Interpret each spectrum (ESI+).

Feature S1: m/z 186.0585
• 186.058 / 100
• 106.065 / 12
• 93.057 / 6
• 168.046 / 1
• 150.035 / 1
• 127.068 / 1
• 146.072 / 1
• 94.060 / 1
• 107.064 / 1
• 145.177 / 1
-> Likely formula C8H11NO2S ([M+H]+, ion C8H12NO2S+). Observed at 442 s.
Peak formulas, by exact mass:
93.057 C6H7N+•
106.065 C7H8N+
186.058 C8H12NO2S+ precursor

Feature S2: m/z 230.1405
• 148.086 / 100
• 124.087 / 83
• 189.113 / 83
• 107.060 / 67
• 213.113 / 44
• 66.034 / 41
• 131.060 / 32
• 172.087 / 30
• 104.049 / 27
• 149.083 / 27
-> Tentative composition C12H16N5+. Observed at 442 s.
Peak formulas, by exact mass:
66.034 C4H4N+
104.049 C7H6N+
107.060 C6H7N2+
124.087 C6H10N3+
131.060 C8H7N2+
148.086 C8H10N3+
149.083 C7H9N4+
172.087 C10H10N3+
189.113 C10H13N4+
213.113 C12H13N4+

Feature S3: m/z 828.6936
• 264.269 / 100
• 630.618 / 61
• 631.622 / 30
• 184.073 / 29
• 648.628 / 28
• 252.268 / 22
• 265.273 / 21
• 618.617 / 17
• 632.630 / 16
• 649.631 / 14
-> Likely formula C48H93NO9 ([M+H]+, ion C48H94NO9+). Likely class: Sphingolipids. Observed at 447 s.
Peak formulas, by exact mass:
184.073 C9H12O4+•
252.268 C17H34N+
264.269 C18H34N+
618.617 C41H80NO2+
630.618 C42H80NO2+
648.628 C42H82NO3+
Structure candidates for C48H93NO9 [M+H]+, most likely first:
0.07 CCCCCCCCCCCCCC=CC(O)C(COC1OC(CO)C(O)C(O)C1O)NC(=O)OCCCCCCCCCCCCCCCCCCCCCCC
0.93 other

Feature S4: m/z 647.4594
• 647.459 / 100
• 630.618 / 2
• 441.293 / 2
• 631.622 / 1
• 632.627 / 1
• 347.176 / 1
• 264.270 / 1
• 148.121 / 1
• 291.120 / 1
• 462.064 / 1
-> The ion is C42H64O3P+. This scan alone may not settle the call. Observed at 455 s.

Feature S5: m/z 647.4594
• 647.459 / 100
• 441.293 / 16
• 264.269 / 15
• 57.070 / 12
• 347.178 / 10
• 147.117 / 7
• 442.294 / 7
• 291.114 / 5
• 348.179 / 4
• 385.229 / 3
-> Likely formula C42H63O3P ([M+H]+, ion C42H64O3P+). Likely class: Benzene and substituted derivatives. Observed at 455 s.
Peak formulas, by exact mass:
57.070 C4H9+
147.117 C11H15+
291.114 C16H20O3P+
347.178 C27H23+
647.459 C42H64O3P+ precursor

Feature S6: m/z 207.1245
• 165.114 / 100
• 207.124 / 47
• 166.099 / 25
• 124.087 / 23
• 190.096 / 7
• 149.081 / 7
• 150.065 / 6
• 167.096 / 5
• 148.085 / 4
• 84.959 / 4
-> Likely formula C10H14N4O ([M+H]+, ion C10H15N4O+). Observed at 460 s.
Peak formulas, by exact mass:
124.087 C6H10N3+
150.065 C7H8N3O+
165.114 C8H13N4+
207.124 C10H15N4O+ precursor

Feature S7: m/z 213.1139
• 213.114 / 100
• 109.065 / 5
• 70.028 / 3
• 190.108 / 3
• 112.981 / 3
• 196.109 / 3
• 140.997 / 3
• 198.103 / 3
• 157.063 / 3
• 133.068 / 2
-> Tentative composition C12H13N4+. This scan alone may not settle the call. Observed at 461 s.

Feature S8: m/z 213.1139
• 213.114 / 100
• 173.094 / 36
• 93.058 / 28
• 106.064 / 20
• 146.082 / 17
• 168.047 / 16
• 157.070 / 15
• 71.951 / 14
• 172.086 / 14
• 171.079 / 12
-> Tentative composition C12H13N4+. Observed at 461 s.

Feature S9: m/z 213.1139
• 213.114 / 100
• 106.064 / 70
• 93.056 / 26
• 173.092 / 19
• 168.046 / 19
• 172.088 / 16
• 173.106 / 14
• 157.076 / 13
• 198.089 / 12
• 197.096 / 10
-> Likely formula C12H12N4 ([M+H]+, ion C12H13N4+). Observed at 463 s.
Peak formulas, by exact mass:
93.056 C6H7N+•
106.064 C7H8N+
157.076 C10H9N2+
172.088 C10H10N3+
213.114 C12H13N4+ precursor

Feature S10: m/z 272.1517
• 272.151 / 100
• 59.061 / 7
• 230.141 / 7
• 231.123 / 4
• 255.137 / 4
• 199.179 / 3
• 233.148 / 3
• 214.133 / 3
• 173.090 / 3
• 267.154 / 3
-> Precursor loses C2H2O to 230.141. By mass alone: 59.061 C2H7N2+. Ranked ion formulas (unconfirmed): C14H18N5O+, score 0.27. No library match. Observed at 463 s.

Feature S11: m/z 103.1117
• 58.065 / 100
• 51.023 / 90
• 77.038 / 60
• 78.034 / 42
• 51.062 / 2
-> Tentative composition C6H15O+. This scan alone may not settle the call. Much of the strong signal is not assigned to this ion. Observed at 464 s.

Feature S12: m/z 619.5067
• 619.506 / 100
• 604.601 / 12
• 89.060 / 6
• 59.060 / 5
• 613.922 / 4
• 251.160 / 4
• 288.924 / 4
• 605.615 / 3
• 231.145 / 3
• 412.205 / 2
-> By mass alone: 89.060 C4H9O2+, 59.060 C2H7N2+. Commonly read as 89.060 (polyethylene glycol unit), though other structures fit. Formula: undetermined. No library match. Observed at 465 s.

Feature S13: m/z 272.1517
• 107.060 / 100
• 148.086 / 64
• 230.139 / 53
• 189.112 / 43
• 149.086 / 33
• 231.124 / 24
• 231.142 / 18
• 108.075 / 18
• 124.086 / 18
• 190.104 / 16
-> Precursor loses C2H2O to 230.139. By mass alone: 148.086 C8H10N3+, 124.086 C6H10N3+, 107.060 C6H7N2+. Ranked ion formulas (unconfirmed): C14H18N5O+, score 0.46. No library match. Observed at 469 s.

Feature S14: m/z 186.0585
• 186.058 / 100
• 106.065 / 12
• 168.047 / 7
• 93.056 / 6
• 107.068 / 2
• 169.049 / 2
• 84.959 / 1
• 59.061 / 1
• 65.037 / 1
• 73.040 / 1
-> Likely formula C8H11NO2S ([M+H]+, ion C8H12NO2S+). Likely class: Pyridines and derivatives. This scan alone may not settle the call. Observed at 470 s.
Peak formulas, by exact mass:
106.065 C7H8N+
168.047 C8H10NOS+
186.058 C8H12NO2S+ precursor

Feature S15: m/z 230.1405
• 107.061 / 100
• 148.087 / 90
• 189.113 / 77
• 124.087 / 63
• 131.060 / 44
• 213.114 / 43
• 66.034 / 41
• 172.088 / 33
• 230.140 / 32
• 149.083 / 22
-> Tentative composition C12H16N5+. Observed at 471 s.
Peak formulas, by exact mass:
66.034 C4H4N+
107.061 C6H7N2+
124.087 C6H10N3+
131.060 C8H7N2+
148.087 C8H10N3+
149.083 C7H9N4+
189.113 C10H13N4+
213.114 C12H13N4+
230.140 C12H16N5+ precursor

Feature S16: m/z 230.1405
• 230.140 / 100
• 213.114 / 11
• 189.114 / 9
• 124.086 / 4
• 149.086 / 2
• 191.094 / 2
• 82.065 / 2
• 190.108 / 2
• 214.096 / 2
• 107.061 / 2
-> Tentative composition C12H16N5+. Observed at 473 s.
Peak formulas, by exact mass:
82.065 C5H8N+
107.061 C6H7N2+
124.086 C6H10N3+
189.114 C10H13N4+
190.108 C9H12N5+
213.114 C12H13N4+
230.140 C12H16N5+ precursor

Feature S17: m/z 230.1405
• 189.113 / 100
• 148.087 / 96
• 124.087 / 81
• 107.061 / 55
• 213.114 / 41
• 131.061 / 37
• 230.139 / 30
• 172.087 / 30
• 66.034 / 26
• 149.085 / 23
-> Tentative composition C12H16N5+. Observed at 473 s.
Peak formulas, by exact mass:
66.034 C4H4N+
107.061 C6H7N2+
124.087 C6H10N3+
131.061 C8H7N2+
148.087 C8H10N3+
172.087 C10H10N3+
189.113 C10H13N4+
213.114 C12H13N4+
230.139 C12H16N5+ precursor

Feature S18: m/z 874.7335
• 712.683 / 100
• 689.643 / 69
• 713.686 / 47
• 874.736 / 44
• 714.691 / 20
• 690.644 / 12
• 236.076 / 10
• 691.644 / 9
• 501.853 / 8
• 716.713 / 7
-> Likely formula C50H99NO10 ([M+H]+, ion C50H100NO10+). This scan alone may not settle the call. Observed at 474 s.
Peak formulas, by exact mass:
236.076 C8H14NO7+
712.683 C44H90NO5+
874.736 C50H100NO10+ precursor

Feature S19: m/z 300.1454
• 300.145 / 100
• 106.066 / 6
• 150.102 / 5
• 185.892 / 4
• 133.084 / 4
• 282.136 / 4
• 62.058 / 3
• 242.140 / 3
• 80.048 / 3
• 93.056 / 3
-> By mass alone: 150.102 C8H12N3+, 106.066 C7H8N+. Formula: undetermined. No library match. Observed at 476 s.

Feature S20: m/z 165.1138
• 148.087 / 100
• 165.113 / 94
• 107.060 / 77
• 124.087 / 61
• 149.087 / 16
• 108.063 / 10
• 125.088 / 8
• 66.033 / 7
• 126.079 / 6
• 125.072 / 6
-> The ion is C8H13N4+. This scan alone may not settle the call. Observed at 478 s.
Peak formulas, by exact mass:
107.060 C6H7N2+
124.087 C6H10N3+
148.087 C8H10N3+
165.113 C8H13N4+ precursor

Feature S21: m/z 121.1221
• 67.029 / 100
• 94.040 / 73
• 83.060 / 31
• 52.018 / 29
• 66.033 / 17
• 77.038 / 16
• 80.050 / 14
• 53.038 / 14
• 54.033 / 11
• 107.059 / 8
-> Formula: undetermined. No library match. Observed at 479 s.

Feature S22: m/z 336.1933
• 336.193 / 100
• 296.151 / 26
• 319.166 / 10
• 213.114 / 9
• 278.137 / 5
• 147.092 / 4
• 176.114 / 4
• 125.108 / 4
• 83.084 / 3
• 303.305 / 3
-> Precursor loses NH3 to 319.166. By mass alone: 147.092 C9H11N2+, 125.108 C7H13N2+. Formula: undetermined. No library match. Observed at 481 s.

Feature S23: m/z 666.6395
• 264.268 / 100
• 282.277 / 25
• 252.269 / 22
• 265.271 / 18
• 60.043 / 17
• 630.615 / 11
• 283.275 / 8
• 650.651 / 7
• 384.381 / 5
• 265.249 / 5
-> Likely formula C42H83NO4 ([M+H]+, ion C42H84NO4+). Likely class: Sphingolipids. Observed at 482 s.
Peak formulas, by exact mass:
252.269 C17H34N+
264.268 C18H34N+

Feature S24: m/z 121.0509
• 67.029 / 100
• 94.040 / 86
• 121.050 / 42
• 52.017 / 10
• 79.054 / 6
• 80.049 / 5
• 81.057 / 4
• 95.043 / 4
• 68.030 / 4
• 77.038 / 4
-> Tentative composition C5H5N4+. This spectrum alone may not be enough to confirm it. Observed at 484 s.
Peak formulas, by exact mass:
67.029 C3H3N2+
94.040 C4H4N3+
121.050 C5H5N4+ precursor
Structure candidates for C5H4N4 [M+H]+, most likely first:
0.40 Purine, c1ncc2nc[nH]c2n1
0.08 2,4,7,8-tetrazabicyclo[4.2.1]nona-1(8),2,4,6(9)-tetraene, C1=NC=Nc2cc1[nH]n2
0.03 2-(1H-azirin-2-yl)-1,3,5-triazine, C1=C(c2ncncn2)N1
0.49 other

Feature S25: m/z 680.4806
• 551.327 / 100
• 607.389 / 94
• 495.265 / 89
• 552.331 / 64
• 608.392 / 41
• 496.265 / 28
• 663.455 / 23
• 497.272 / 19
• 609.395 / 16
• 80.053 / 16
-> Likely Tris(2,4-di-tert-butylphenyl)phosphate, CC(C)(C)c1ccc(OP(=O)(Oc2ccc(C(C)(C)C)cc2C(C)(C)C)Oc2ccc(C(C)(C)C)cc2C(C)(C)C)c(C(C)(C)C)c1 or a close isomer (C42H63O4P, [M+NH4]+). Likely class: Organic phosphoric acids and derivatives. Observed at 484 s.
Peak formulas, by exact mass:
495.265 C30H40O4P+
551.327 C34H48O4P+
607.389 C38H56O4P+
663.455 C42H64O4P+
Structure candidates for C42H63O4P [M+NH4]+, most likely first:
0.39 Tris(2,4-di-tert-butylphenyl)phosphate, CC(C)(C)c1ccc(OP(=O)(Oc2ccc(C(C)(C)C)cc2C(C)(C)C)Oc2ccc(C(C)(C)C)cc2C(C)(C)C)c(C(C)(C)C)c1
0.61 other

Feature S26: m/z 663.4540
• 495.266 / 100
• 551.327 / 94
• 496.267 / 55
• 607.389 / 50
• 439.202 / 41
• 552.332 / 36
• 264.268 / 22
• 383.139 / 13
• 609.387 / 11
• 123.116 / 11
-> Likely Tris(2,4-di-tert-butylphenyl)phosphate, CC(C)(C)c1ccc(OP(=O)(Oc2ccc(C(C)(C)C)cc2C(C)(C)C)Oc2ccc(C(C)(C)C)cc2C(C)(C)C)c(C(C)(C)C)c1 or a close isomer (C42H63O4P, [M+H]+). Likely class: Organic phosphoric acids and derivatives. Observed at 486 s.
Peak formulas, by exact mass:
123.116 C9H15+
383.139 C22H24O4P+
439.202 C26H32O4P+
495.266 C30H40O4P+
551.327 C34H48O4P+
607.389 C38H56O4P+
Structure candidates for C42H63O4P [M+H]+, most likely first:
0.40 Tris(2,4-di-tert-butylphenyl)phosphate, CC(C)(C)c1ccc(OP(=O)(Oc2ccc(C(C)(C)C)cc2C(C)(C)C)Oc2ccc(C(C)(C)C)cc2C(C)(C)C)c(C(C)(C)C)c1
0.60 other

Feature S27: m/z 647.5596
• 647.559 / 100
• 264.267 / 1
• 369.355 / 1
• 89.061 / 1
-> The ion is C39H76NaO5+. Another ion of the same compound would help confirm this. Observed at 488 s.

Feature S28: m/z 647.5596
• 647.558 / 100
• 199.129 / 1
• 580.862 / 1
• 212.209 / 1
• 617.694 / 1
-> The ion is C39H76NaO5+. Another ion of the same compound would help confirm this. Observed at 491 s.

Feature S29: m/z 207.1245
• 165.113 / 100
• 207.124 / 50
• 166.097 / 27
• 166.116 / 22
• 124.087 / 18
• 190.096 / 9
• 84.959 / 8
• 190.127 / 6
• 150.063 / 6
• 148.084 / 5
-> Likely formula C10H14N4O ([M+H]+, ion C10H15N4O+). Observed at 494 s.
Peak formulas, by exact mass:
124.087 C6H10N3+
165.113 C8H13N4+
166.097 C8H12N3O+
190.096 C10H12N3O+
207.124 C10H15N4O+ precursor

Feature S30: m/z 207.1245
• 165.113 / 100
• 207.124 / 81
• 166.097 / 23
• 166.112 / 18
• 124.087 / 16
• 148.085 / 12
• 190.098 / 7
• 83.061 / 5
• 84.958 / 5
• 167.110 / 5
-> Likely formula C10H14N4O ([M+H]+, ion C10H15N4O+). Observed at 496 s.
Peak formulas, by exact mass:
83.061 C4H7N2+
124.087 C6H10N3+
165.113 C8H13N4+
166.097 C8H12N3O+
190.098 C10H12N3O+
207.124 C10H15N4O+ precursor

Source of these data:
Organism or sample type: Mus musculus
Study design: Metabolite profiles of mouse gastric antrum and corpus tissue are compared with their isolated glands. The design supports comparing antrum with corpus, and each tissue with its isolated glands.
Material: gastric antrum isolated glands
Method: lipidomics CSH positive MS/MS
Study: Metabolomics Workbench ST000354 - GNPS - Metabolite comparison of mouse gastric tissue and glands
Keywords: Metabolomics Workbench, ST000354
Accession: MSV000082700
